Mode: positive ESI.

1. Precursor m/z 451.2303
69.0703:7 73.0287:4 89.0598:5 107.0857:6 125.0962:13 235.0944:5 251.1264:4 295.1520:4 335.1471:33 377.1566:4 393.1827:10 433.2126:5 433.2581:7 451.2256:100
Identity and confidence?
Small ions: 125.0962 C8H13O+, 107.0857 C8H11+, 89.0598 C4H9O2+, 73.0287 C3H5O2+, 69.0703 C5H9+. Often a marker: 89.0598 (polyethylene glycol unit); isomers are possible. It comes off at 196 s.

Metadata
Sample origin: Homo sapiens
Instrument: Q Exactive
Extract: ethanol-water (9:1)
Clinical group: Staphylococcus aureus device infection
Material: feces swab
Time: day 9
Method: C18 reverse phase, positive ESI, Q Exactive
Treatment: bacteriophage therapy with antibiotics
Dataset: Bacteriophage
